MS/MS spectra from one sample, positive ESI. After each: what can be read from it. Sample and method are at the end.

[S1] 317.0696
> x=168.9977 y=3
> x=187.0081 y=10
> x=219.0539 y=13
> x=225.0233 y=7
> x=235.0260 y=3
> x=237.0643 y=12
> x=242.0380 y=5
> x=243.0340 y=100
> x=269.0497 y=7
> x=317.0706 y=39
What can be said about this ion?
Candidate ion formulas, none certain: C14H13N4O3S+, score 0.11. It comes off at 1.9 min.

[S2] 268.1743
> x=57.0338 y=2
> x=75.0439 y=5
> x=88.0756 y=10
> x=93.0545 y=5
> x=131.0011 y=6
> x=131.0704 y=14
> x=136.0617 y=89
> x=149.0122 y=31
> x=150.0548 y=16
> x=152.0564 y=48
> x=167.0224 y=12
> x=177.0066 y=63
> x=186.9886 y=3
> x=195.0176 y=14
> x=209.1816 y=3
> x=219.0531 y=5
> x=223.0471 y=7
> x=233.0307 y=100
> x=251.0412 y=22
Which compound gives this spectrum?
Best ion formula, uncertain: C11H26NO6+. This spectrum alone may not be enough to confirm it. Much of the strong signal is not assigned to this ion. It comes off at 1.9 min.

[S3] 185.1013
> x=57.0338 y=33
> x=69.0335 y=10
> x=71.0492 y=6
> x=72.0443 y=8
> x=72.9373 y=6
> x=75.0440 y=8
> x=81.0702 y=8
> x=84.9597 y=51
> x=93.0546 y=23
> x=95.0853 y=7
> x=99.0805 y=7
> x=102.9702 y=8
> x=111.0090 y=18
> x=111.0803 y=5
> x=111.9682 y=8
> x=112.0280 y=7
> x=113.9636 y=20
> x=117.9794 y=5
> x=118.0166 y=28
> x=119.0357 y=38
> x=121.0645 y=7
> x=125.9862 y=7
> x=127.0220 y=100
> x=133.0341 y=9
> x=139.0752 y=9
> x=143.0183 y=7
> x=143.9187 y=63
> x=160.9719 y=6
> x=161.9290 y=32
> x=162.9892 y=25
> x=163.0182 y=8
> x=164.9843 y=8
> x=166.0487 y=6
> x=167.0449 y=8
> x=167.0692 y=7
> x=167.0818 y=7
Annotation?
The ion is C6H17O6+. Another ion of the same compound would help confirm this. Much of the strong signal is not assigned to this ion. It comes off at 1.9 min.

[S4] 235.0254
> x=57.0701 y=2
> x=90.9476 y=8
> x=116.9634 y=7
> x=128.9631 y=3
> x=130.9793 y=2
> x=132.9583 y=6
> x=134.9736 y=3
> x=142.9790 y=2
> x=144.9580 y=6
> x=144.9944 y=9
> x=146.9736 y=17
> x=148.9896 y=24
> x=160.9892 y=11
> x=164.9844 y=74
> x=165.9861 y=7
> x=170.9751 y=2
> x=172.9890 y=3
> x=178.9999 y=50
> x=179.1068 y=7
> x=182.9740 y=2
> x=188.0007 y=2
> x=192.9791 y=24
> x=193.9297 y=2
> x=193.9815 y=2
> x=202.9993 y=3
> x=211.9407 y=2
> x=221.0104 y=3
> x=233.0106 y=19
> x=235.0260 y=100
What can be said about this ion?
Probably not a sample metabolite as such: iron adduct ion, FeC7H15O5+. (p = 0.94). It comes off at 1.9 min.

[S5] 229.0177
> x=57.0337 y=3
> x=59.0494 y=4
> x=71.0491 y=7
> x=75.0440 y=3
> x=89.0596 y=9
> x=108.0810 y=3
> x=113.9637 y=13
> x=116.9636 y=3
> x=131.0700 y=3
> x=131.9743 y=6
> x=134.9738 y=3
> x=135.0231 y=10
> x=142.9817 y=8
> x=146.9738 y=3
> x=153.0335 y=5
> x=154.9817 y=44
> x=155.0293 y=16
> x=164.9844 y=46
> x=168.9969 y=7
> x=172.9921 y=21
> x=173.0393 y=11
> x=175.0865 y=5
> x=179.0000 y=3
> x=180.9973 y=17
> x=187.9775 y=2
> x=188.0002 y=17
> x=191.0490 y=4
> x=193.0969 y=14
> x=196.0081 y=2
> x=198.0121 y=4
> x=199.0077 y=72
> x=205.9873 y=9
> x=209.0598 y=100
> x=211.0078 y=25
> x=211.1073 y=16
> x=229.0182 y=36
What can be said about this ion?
Losses from the precursor: H2O to 211.0078, CH2O to 199.0077. By mass alone: 71.0491 C4H7O+. It comes off at 1.9 min.

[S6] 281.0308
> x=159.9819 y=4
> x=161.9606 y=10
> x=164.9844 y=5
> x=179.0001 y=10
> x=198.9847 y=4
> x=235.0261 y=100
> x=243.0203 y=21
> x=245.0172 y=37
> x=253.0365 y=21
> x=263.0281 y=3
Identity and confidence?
Losses from the precursor: CO to 253.0365, CH2O2 to 235.0261. It comes off at 1.9 min.

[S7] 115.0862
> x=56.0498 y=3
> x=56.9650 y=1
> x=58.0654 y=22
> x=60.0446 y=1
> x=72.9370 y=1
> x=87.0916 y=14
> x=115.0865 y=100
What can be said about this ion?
Tentatively 1,3-Dimethyl-2-imidazolidinone, CN1CCN(C)C1=O (C5H10N2O, [M+H]+). (p = 0.68). It comes off at 1.9 min.
Possible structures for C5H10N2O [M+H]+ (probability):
  1,3-Dimethyl-2-imidazolidinone, CN1CCN(C)C1=O 68%
  1-methylpiperazin-2-one, CN1CCNCC1=O 7%
  not listed 25%
Peak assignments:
  115.0865: precursor
  87.0916: C4H11N2+
  58.0654: C3H8N+
  56.0498: C3H6N+

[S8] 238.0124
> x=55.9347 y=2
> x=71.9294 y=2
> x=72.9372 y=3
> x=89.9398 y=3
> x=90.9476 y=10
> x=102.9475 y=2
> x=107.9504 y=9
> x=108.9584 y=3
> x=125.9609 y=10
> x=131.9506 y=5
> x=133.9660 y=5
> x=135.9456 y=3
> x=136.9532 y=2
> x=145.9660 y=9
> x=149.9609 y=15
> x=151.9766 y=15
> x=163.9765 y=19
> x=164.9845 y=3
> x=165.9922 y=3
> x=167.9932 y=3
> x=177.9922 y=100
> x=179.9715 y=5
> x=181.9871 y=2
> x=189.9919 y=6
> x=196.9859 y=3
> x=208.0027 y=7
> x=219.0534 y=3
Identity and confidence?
Reads as inorganic or metal-containing ion. (p = 0.80). It comes off at 1.9 min.

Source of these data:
Source: Ceratotherium simum
Acquired on: Q Exactive
Sample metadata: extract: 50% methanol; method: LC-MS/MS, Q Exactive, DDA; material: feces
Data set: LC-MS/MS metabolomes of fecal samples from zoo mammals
